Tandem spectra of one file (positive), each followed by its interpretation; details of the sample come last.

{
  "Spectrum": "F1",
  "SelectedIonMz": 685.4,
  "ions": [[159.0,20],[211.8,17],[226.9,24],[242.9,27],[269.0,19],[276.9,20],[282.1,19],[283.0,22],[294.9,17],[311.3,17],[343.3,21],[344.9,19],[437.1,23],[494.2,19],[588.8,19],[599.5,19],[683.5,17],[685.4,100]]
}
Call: Ion formula C42H63NaO4P+; adduct and structure open. This ion alone may not settle the call. Observed at 668 s.

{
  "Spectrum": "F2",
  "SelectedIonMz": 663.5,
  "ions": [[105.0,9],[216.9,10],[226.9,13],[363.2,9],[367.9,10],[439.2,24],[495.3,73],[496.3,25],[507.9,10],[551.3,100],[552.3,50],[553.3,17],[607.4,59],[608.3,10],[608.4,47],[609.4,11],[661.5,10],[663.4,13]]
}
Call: [M+H]+ of C42H63O4P, probably Tris(2,4-di-tert-butylphenyl)phosphate, CC(C)(C)c1ccc(OP(=O)(Oc2ccc(C(C)(C)C)cc2C(C)(C)C)Oc2ccc(C(C)(C)C)cc2C(C)(C)C)c(C(C)(C)C)c1. Likely class: Organic phosphoric acids and derivatives. Observed at 673 s.
Structure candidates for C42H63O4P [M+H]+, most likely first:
  Tris(2,4-di-tert-butylphenyl)phosphate, CC(C)(C)c1ccc(OP(=O)(Oc2ccc(C(C)(C)C)cc2C(C)(C)C)Oc2ccc(C(C)(C)C)cc2C(C)(C)C)c(C(C)(C)C)c1 (0.81)
  not listed (0.19)

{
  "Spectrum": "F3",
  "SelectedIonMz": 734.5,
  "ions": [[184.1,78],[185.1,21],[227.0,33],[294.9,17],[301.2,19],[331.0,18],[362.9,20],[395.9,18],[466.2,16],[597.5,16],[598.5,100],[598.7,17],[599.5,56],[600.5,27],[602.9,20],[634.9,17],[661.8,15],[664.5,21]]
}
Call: A weak lead: PS 32:1, C38H72NO10P, [M+H]+. Observed at 663 s.

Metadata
Organism listed for the study: Bryozoan and Tunicates
Acquired on: maXis
Preparation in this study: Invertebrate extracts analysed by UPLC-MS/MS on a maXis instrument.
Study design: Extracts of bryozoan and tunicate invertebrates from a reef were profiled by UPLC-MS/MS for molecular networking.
This injection: method: UPLC-MS/MS, maXis; material: invertebrate extract (bryozoan or tunicate)
Project: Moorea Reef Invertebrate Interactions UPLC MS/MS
Keywords: SILAC, Yeast
Accession: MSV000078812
